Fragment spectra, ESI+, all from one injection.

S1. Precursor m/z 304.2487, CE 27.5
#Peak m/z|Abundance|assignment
111.1174|100|C8H15+
69.0707|26|C5H9+
199.1699|8|C12H23O2+
90.9773|8|
97.0068|7|
113.0603|6|C6H9O2+
82.9456|6|
71.0499|5|C4H7O+ from *C(=O)C(C)C
97.0655|5|C6H9O+
91.0550|4|C7H7+
203.1282|4|
127.0754|3|
212.2382|3|
85.1018|3|
95.0864|3|
81.0707|3|
89.0605|3|
288.7262|2|
122.9702|2|
282.2540|2|
101.9532|2|
211.7697|2|
99.0447|2|
163.8114|2|
175.7965|2|
-> [M+NH4]+ of C16H30O4, probably 2,2,4-Trimethyl-1,3-pentadienol diisobutyrate, CC(C)C(=O)OCC(C)(C)C(OC(=O)C(C)C)C(C)C. Estimated probability 0.86. Retention time: 11.6 min.
Structure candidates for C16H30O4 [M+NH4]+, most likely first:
- 2,2,4-Trimethyl-1,3-pentadienol diisobutyrate, CC(C)C(=O)OCC(C)(C)C(OC(=O)C(C)C)C(C)C 86%
- (3-butanoyloxy-2,2,4-trimethylpentyl) butanoate, CCCC(=O)OCC(C)(C)C(OC(=O)CCC)C(C)C 4%
- none of these 10%

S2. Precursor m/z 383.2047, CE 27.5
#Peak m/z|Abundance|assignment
383.2048|100|C18H32NaO7+ precursor
327.1418|10|C14H24NaO7+ loss of C4H8
267.1212|6|C12H20NaO5+
97.0059|4|
327.0792|3|
97.0091|2|
281.1366|2|C13H22NaO5+
62.9825|2|
319.3641|2|
181.1858|2|
106.8895|2|
60.0535|2|
91.0549|2|C7H7+
211.9691|2|
79.9996|1|
-> Tentatively Tributyl citrate, CCCCOC(=O)CC(O)(CC(=O)OCCCC)C(=O)OCCCC (C18H32O7, [M+Na]+). Estimated probability 0.61. Retention time: 11.5 min.
Structure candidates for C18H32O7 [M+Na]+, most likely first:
- Tributyl citrate, CCCCOC(=O)CC(O)(CC(=O)OCCCC)C(=O)OCCCC 61%
- tris(2-methylpropyl) 2-hydroxypropane-1,2,3-tricarboxylate, CC(C)COC(=O)CC(O)(CC(=O)OCC(C)C)C(=O)OCC(C)C 7%
- none of these 32%

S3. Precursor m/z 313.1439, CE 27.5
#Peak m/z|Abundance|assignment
91.0549|100|C7H7+
149.0237|33|C8H5O3+
159.0209|9|
215.0836|8|
209.0813|7|C11H13O4+
191.0707|4|
275.1410|4|
57.0708|3|
59.0500|3|
219.0787|2|
97.0088|2|
167.0345|1|
181.0841|1|
97.0054|1|
-> Likely Benzyl butyl phthalate, CCCCOC(=O)c1ccccc1C(=O)OCc1ccccc1 or a close isomer (C19H20O4, [M+H]+). Likely class: Benzene and substituted derivatives. Estimated probability 0.83. Retention time: 11.5 min.
Structure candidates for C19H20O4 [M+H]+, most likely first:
- Benzyl butyl phthalate, CCCCOC(=O)c1ccccc1C(=O)OCc1ccccc1 83%
- none of these 17%

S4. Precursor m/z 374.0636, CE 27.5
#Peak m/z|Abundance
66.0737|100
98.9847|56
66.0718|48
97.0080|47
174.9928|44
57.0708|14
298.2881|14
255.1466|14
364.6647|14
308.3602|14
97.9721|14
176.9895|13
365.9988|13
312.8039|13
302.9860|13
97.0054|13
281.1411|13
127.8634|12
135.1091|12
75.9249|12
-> Reads as inorganic or metal-containing ion. This scan alone may not settle the call. Estimated probability 0.78. Retention time: 11.5 min.

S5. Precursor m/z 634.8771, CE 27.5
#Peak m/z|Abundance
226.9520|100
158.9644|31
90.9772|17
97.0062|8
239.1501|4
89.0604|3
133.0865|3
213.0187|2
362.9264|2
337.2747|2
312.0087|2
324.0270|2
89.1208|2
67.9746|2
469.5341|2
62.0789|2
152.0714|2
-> Reads as inorganic or metal-containing ion. Estimated probability 0.80. Retention time: 11.4 min.

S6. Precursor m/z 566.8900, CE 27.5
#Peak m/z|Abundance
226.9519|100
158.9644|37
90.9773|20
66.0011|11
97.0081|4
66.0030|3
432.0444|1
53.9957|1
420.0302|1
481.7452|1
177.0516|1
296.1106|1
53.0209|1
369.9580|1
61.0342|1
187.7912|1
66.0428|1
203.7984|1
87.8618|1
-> Reads as inorganic or metal-containing ion. Estimated probability 0.80. Retention time: 11.6 min.

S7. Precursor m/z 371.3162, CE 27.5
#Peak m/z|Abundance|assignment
129.0550|100|C6H9O3+
147.0655|89|C6H11O4+
101.0603|43|C5H9O2+
111.0446|33|C6H7O2+
71.0863|29|C5H11+
57.0708|21|C4H9+ from *CCCC
171.1019|19|C9H15O3+
91.0581|15|
285.0107|13|
97.0088|7|
97.0057|6|
189.1122|6|C9H17O4+
73.0476|6|
231.1598|5|C12H23O4+
329.2128|5|
329.0836|5|
268.2651|5|
166.9170|4|
98.9194|4|
234.9042|4|
151.9166|4|
192.8360|3|
345.9885|3|
237.0788|3|
59.0497|3|
90.9774|3|
82.9455|3|
53.0137|3|
-> [M+H]+ of C22H42O4, probably Di(2-ethylhexyl) adipate, CCCCC(CC)COC(=O)CCCCC(=O)OCC(CC)CCCC. Estimated probability 0.85. Retention time: 11.6 min.
Structure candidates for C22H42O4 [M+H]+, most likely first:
- Di(2-ethylhexyl) adipate, CCCCC(CC)COC(=O)CCCCC(=O)OCC(CC)CCCC 85%
- none of these 15%

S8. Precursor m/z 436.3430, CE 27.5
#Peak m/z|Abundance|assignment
149.0237|100|C8H5O3+
232.9083|41|
167.0342|30|C8H7O4+
71.0864|26|C5H11+
164.9209|23|
209.0813|21|C11H13O4+
57.0708|15|C4H9+
191.0709|14|C11H11O3+
96.9225|8|
300.8959|8|
97.0075|5|
128.9538|3|
190.0506|2|
89.0603|2|
74.0972|2|
195.1233|2|
113.1330|2|
415.9083|2|
106.9511|2|
156.8849|2|
78.9936|2|
67.0853|1|
-> [M+NH4]+ of C26H42O4; a weak lead is Diisononyl phthalate, CC(C)CCCCCCOC(=O)c1ccccc1C(=O)OCCCCCCC(C)C or something close to it. Estimated probability 0.68. Retention time: 11.6 min.
Structure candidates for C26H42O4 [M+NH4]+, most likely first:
- Diisononyl phthalate, CC(C)CCCCCCOC(=O)c1ccccc1C(=O)OCCCCCCC(C)C 27%
- 3-O-pentadecyl 1-O-propyl benzene-1,3-dicarboxylate, CCCCCCCCCCCCCCCOC(=O)c1cccc(C(=O)OCCC)c1 3%
- Dinonyl phthalate, CCCCCCCCCOC(=O)c1ccccc1C(=O)OCCCCCCCCC 3%
- Octyl decyl phthalate, CCCCCCCCCCOC(=O)c1ccccc1C(=O)OCCCCCCCC 3%
- none of these 64%

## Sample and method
Organism or sample type: Homo sapiens
Acquired on: Thermo Q Exactive Orbitrap
This injection: strain: TERT-hWA; material: Adipocyte spheroids; treatment: adipogenic differentiation cocktail; extract: ACN phase; method: ACN phase; reversed phase C18; positive mode; time: day 6
Data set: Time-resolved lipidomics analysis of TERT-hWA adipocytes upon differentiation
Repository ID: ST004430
